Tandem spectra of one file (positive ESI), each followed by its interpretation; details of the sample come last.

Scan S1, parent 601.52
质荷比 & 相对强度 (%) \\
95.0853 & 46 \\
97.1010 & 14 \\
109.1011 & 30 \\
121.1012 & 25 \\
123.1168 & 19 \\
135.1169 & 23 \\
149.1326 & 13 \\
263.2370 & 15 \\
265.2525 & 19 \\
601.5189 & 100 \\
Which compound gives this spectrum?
Small ions: 149.1326 C11H17+, 135.1169 C10H15+, 123.1168 C9H15+, 121.1012 C9H13+, 109.1011 C8H13+, 97.1010 C7H13+, 95.0853 C7H11+. Retention 43.1 min.

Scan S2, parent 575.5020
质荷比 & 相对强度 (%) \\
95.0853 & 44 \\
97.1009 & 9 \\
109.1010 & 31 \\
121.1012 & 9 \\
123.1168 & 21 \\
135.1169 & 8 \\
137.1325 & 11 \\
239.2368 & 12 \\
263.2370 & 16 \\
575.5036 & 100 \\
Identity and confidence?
Small ions: 137.1325 C10H17+, 135.1169 C10H15+, 123.1168 C9H15+, 121.1012 C9H13+, 109.1010 C8H13+, 97.1009 C7H13+, 95.0853 C7H11+. Retention 43.4 min.

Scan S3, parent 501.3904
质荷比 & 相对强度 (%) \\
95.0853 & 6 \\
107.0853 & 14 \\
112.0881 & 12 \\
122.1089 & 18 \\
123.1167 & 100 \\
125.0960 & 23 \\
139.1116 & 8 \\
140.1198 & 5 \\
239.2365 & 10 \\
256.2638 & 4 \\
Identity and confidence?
Small ions: 123.1167 C9H15+, 107.0853 C8H11+, 95.0853 C7H11+. Retention 43.8 min.

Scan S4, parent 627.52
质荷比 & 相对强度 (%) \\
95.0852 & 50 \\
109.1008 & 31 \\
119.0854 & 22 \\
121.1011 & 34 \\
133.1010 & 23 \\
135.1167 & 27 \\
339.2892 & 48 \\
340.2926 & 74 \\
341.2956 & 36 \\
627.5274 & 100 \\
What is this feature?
Small ions: 135.1167 C10H15+, 133.1010 C10H13+, 121.1011 C9H13+, 119.0854 C9H11+, 109.1008 C8H13+, 95.0852 C7H11+. Retention 44.3 min.

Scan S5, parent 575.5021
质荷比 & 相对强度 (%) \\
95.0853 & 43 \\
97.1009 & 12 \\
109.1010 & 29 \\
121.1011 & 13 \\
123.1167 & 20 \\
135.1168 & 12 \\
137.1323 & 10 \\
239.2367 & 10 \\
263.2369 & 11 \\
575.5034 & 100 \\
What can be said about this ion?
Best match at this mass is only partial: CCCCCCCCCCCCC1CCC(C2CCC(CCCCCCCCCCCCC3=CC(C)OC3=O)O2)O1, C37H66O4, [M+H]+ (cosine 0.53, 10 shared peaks). Small ions: 137.1323 C10H17+, 135.1168 C10H15+, 123.1167 C9H15+, 121.1011 C9H13+, 109.1010 C8H13+, 97.1009 C7H13+, 95.0853 C7H11+. Retention 44.4 min.

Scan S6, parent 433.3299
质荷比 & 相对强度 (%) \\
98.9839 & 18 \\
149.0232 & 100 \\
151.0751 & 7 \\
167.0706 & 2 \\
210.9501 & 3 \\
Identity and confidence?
Not annotated. Retention 44.5 min.

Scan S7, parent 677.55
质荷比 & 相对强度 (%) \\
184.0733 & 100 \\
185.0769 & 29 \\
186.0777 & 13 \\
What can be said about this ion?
Likely inorganic or metal-containing ion. A better scan would help confirm this. Retention 44.6 min.

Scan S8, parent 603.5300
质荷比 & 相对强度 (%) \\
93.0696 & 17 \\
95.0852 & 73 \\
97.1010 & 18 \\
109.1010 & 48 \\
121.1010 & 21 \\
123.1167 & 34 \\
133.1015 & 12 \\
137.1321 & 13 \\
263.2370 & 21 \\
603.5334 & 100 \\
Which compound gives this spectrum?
Small ions: 137.1321 C10H17+, 133.1015 C10H13+, 123.1167 C9H15+, 121.1010 C9H13+, 109.1010 C8H13+, 97.1010 C7H13+, 95.0852 C7H11+, 93.0696 C7H9+. Retention 45.2 min.

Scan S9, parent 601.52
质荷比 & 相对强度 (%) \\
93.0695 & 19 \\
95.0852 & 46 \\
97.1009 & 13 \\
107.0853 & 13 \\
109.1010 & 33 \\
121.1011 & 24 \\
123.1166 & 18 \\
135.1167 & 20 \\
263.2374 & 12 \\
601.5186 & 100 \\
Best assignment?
Small ions: 135.1167 C10H15+, 123.1166 C9H15+, 121.1011 C9H13+, 109.1010 C8H13+, 107.0853 C8H11+, 97.1009 C7H13+, 95.0852 C7H11+, 93.0695 C7H9+. Retention 45.3 min.

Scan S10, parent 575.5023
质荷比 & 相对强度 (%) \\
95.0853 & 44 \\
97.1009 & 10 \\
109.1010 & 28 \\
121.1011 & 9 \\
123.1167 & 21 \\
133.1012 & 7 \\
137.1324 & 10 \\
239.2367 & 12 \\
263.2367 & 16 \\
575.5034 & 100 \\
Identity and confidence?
Small ions: 137.1324 C10H17+, 133.1012 C10H13+, 123.1167 C9H15+, 121.1011 C9H13+, 109.1010 C8H13+, 97.1009 C7H13+, 95.0853 C7H11+. Retention 45.5 min.

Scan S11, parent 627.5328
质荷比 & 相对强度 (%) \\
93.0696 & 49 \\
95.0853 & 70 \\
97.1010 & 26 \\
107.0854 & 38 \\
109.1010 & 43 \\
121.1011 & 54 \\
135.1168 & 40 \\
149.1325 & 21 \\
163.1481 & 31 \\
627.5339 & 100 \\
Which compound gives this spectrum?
Small ions: 163.1481 C12H19+, 149.1325 C11H17+, 135.1168 C10H15+, 121.1011 C9H13+, 109.1010 C8H13+, 107.0854 C8H11+, 97.1010 C7H13+, 95.0853 C7H11+, 93.0696 C7H9+. Retention 46.6 min.

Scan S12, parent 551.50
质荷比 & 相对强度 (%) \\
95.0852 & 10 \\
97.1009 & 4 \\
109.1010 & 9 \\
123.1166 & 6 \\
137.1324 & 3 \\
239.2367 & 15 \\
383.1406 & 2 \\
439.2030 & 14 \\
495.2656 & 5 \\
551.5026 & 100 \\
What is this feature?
Small ions: 137.1324 C10H17+, 123.1166 C9H15+, 109.1010 C8H13+, 97.1009 C7H13+, 95.0852 C7H11+. Retention 46.8 min.

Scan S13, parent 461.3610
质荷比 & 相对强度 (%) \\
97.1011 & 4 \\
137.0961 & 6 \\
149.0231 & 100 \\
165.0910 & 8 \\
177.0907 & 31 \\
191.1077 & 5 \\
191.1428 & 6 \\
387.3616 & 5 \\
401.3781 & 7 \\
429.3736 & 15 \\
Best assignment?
No confident match or formula. Retention 47.2 min.

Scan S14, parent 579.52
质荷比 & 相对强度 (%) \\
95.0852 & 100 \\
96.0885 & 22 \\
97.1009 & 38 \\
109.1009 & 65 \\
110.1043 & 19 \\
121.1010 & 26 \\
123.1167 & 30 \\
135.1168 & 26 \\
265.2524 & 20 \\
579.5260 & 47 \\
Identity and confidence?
Small ions: 135.1168 C10H15+, 123.1167 C9H15+, 121.1010 C9H13+, 109.1009 C8H13+, 97.1009 C7H13+, 95.0852 C7H11+. Retention 47.5 min.

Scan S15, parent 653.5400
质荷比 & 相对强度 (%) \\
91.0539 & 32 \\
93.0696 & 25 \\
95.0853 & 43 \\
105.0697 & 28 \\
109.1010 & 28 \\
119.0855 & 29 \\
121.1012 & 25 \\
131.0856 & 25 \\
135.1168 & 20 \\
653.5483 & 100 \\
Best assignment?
Small ions: 135.1168 C10H15+, 131.0856 C10H11+, 121.1012 C9H13+, 119.0855 C9H11+, 109.1010 C8H13+, 105.0697 C8H9+, 95.0853 C7H11+, 93.0696 C7H9+, 91.0539 C7H7+. Commonly read as 91.0539 (benzyl or tropylium), though other structures fit. Retention 47.8 min.

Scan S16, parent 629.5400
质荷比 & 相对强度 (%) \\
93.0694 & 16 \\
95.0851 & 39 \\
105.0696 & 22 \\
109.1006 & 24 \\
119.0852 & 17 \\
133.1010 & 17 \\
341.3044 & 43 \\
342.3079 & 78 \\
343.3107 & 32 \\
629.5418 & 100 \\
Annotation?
Small ions: 133.1010 C10H13+, 119.0852 C9H11+, 109.1006 C8H13+, 105.0696 C8H9+, 95.0851 C7H11+, 93.0694 C7H9+. Retention 48.5 min.

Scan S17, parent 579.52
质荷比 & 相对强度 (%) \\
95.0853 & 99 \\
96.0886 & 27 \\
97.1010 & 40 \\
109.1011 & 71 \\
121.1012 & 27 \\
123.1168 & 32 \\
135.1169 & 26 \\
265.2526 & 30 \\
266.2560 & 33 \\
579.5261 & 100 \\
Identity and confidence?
Small ions: 135.1169 C10H15+, 123.1168 C9H15+, 121.1012 C9H13+, 109.1011 C8H13+, 97.1010 C7H13+, 95.0853 C7H11+. Retention 48.7 min.

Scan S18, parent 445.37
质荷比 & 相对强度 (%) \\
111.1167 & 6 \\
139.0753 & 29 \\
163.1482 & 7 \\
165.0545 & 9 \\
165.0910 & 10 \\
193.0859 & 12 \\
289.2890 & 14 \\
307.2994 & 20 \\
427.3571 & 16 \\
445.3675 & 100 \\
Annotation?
Small ions: 163.1482 C12H19+, 111.1167 C8H15+. Retention 48.9 min.

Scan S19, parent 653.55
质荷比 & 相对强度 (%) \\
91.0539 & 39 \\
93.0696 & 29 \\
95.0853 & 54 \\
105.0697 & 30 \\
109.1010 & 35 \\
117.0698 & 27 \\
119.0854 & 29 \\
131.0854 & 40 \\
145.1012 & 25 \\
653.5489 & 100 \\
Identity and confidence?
Small ions: 145.1012 C11H13+, 131.0854 C10H11+, 119.0854 C9H11+, 117.0698 C9H9+, 109.1010 C8H13+, 105.0697 C8H9+, 95.0853 C7H11+, 93.0696 C7H9+, 91.0539 C7H7+. Commonly read as 91.0539 (benzyl or tropylium), though other structures fit. Retention 49.6 min.

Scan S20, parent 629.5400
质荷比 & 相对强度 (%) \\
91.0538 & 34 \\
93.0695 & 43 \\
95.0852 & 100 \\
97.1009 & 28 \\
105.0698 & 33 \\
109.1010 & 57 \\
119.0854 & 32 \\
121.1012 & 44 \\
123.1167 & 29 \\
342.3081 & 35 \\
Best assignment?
Small ions: 123.1167 C9H15+, 121.1012 C9H13+, 119.0854 C9H11+, 109.1010 C8H13+, 105.0698 C8H9+, 97.1009 C7H13+, 95.0852 C7H11+, 93.0695 C7H9+, 91.0538 C7H7+. Commonly read as 91.0538 (benzyl or tropylium), though other structures fit. Retention 49.6 min.

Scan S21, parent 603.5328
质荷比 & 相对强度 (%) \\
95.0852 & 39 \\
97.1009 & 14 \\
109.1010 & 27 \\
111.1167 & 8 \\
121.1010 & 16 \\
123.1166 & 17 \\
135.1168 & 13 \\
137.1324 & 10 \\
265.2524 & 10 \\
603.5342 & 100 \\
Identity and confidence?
Small ions: 137.1324 C10H17+, 135.1168 C10H15+, 123.1166 C9H15+, 121.1010 C9H13+, 111.1167 C8H15+, 109.1010 C8H13+, 97.1009 C7H13+, 95.0852 C7H11+. Retention 49.6 min.

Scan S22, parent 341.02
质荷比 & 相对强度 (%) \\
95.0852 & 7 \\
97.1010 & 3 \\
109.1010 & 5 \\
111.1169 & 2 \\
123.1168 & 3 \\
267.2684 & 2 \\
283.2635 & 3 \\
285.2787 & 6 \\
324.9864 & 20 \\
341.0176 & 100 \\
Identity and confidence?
Small ions: 123.1168 C9H15+, 111.1169 C8H15+, 109.1010 C8H13+, 97.1010 C7H13+, 95.0852 C7H11+. Retention 50.3 min.

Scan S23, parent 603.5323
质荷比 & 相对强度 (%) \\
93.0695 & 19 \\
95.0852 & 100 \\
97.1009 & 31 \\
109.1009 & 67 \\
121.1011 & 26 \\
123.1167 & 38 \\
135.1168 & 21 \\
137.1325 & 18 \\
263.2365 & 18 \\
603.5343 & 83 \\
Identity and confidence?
Small ions: 137.1325 C10H17+, 135.1168 C10H15+, 123.1167 C9H15+, 121.1011 C9H13+, 109.1009 C8H13+, 97.1009 C7H13+, 95.0852 C7H11+, 93.0695 C7H9+. Retention 50.9 min.

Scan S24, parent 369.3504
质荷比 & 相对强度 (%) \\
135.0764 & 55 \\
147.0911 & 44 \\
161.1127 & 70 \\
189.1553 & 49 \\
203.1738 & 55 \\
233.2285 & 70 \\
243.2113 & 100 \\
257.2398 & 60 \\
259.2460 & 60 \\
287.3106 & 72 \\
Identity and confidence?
Small ions: 147.0911 C9H11N2+. Retention 51.2 min.

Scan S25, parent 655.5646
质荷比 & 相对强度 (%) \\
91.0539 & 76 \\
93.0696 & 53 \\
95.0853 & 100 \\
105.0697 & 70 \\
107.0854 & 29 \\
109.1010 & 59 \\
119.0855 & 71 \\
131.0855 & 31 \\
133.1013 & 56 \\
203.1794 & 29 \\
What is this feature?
Small ions: 133.1013 C10H13+, 131.0855 C10H11+, 119.0855 C9H11+, 109.1010 C8H13+, 107.0854 C8H11+, 105.0697 C8H9+, 95.0853 C7H11+, 93.0696 C7H9+, 91.0539 C7H7+. Commonly read as 91.0539 (benzyl or tropylium), though other structures fit. Retention 51.6 min.

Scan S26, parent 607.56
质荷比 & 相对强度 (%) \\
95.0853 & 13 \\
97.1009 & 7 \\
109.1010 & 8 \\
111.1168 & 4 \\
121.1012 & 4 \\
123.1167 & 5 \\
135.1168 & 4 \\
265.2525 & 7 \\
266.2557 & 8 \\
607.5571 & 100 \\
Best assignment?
Small ions: 135.1168 C10H15+, 123.1167 C9H15+, 121.1012 C9H13+, 111.1168 C8H15+, 109.1010 C8H13+, 97.1009 C7H13+, 95.0853 C7H11+. Retention 52.0 min.

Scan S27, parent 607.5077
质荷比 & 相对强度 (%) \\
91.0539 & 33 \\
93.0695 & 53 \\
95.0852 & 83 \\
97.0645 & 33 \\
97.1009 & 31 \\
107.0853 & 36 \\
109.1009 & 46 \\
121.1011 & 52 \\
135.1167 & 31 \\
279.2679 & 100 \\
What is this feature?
Small ions: 135.1167 C10H15+, 121.1011 C9H13+, 109.1009 C8H13+, 107.0853 C8H11+, 97.1009 C7H13+, 95.0852 C7H11+, 93.0695 C7H9+, 91.0539 C7H7+. Commonly read as 91.0539 (benzyl or tropylium), though other structures fit. Retention 54.7 min.

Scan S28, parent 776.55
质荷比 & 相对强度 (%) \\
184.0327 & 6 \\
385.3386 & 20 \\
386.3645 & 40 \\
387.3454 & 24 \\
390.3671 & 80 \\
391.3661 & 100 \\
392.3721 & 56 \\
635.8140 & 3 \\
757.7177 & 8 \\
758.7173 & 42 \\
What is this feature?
Ion formula probably C45H77NO7P+. What was isolated is the M+2 isotope of that ion. Retention 55.1 min.

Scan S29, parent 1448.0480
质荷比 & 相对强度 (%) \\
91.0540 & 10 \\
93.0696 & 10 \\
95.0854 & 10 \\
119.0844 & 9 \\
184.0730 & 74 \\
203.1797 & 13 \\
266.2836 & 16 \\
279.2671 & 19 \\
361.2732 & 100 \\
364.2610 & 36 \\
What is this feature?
Small ions: 95.0854 C7H11+, 93.0696 C7H9+, 91.0540 C7H7+. Retention 55.3 min.

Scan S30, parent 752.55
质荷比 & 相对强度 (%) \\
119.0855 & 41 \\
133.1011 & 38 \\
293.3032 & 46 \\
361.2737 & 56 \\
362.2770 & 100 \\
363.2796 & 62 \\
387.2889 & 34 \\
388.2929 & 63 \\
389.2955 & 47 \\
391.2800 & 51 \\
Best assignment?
Small ions: 133.1011 C10H13+, 119.0855 C9H11+. Retention 55.7 min.

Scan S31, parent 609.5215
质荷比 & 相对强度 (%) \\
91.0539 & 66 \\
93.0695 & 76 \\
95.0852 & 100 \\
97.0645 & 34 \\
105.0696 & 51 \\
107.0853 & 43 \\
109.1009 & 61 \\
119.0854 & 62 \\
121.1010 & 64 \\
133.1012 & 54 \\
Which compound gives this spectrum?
Small ions: 133.1012 C10H13+, 121.1010 C9H13+, 119.0854 C9H11+, 109.1009 C8H13+, 107.0853 C8H11+, 105.0696 C8H9+, 95.0852 C7H11+, 93.0695 C7H9+, 91.0539 C7H7+. Commonly read as 91.0539 (benzyl or tropylium), though other structures fit. Retention 55.8 min.

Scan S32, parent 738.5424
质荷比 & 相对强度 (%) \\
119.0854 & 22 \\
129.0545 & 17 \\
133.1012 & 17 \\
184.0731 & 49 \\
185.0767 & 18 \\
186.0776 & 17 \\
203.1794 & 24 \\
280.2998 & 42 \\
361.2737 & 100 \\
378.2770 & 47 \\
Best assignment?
Small ions: 133.1012 C10H13+, 119.0854 C9H11+. Retention 56.6 min.

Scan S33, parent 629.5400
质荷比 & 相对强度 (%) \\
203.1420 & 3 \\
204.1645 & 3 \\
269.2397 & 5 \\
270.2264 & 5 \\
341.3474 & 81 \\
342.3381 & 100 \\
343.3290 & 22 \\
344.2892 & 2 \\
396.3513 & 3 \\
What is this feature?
Ion formula probably C41H71O4+. What was isolated is the M+2 isotope of that ion. Retention 56.7 min.

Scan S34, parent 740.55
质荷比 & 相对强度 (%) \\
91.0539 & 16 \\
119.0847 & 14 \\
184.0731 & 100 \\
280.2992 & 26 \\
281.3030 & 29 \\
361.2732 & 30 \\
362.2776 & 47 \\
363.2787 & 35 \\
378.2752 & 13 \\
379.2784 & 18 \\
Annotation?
Small ions: 119.0847 C9H11+, 91.0539 C7H7+. Commonly read as 91.0539 (benzyl or tropylium), though other structures fit. Retention 57.0 min.

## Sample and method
Organism or sample type: Papio anubis
Instrument: LTQ Orbitrap Velos (Thermo Scientific)
Material: fetal cardiac tissue
Data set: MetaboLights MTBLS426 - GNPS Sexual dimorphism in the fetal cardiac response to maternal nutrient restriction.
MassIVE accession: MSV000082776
